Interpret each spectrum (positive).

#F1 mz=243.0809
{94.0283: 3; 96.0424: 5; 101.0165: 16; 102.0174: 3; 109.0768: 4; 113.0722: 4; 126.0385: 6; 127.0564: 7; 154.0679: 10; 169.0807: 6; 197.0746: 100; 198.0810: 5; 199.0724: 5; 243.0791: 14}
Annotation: Ion C10H15N2O3S+, likely [M+H]+ of C10H14N2O3S; structure open. (p = 0.85). RT = 160 s.
Ranked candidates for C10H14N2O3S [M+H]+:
- alpha-Dehydrobiotin, O=C(O)C=CCCC1SCC2NC(=O)NC21: 13%
- not listed: 87%
Assigned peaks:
- 243.0791: C10H15N2O3S+ (precursor)
- 197.0746: C9H13N2OS+
- 154.0679: C8H12NS+
- 109.0768: C6H9N2+
- 101.0165: C3H5N2S+

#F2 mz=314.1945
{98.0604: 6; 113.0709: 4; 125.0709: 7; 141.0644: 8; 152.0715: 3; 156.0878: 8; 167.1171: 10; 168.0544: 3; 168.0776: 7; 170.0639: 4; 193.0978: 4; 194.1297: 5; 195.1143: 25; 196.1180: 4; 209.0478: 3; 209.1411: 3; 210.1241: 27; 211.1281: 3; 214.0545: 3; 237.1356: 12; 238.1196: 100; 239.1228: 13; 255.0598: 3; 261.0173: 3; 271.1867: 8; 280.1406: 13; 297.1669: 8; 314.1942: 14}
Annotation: Best ion formula, uncertain: C12H24N7O3+. (p = 0.69). RT = 49 s.
Ranked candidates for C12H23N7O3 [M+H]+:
- NC(=O)NCCCC1NC(=O)C(CCCN=C(N)N)NC1=O (in silico): 18%
- not listed: 82%
Assigned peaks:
- 314.1942: C12H24N7O3+ (precursor)
- 297.1669: C12H21N6O3+
- 271.1867: C11H23N6O2+
- 237.1356: C11H17N4O2+
- 210.1241: C10H16N3O2+
- 194.1297: C10H16N3O+
- 167.1171: C9H15N2O+
- 156.0878: C5H10N5O+
- 125.0709: C6H9N2O+
- 98.0604: C5H8NO+

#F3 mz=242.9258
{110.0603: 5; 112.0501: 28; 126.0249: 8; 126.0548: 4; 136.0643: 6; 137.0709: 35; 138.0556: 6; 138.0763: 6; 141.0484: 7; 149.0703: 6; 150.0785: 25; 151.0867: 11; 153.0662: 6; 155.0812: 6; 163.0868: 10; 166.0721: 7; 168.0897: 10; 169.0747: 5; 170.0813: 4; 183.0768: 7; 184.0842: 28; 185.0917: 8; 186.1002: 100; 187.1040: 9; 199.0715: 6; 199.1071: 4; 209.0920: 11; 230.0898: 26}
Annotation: Unknown. RT = 36 s

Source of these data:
Species: Kyphosus vaigiensis
Instrument: maXis
Preparation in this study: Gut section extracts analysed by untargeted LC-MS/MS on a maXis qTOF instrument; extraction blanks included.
Material: gut (foregut or midgut)
Setting: farmed
Treatment: Gracilaria diet
Dataset: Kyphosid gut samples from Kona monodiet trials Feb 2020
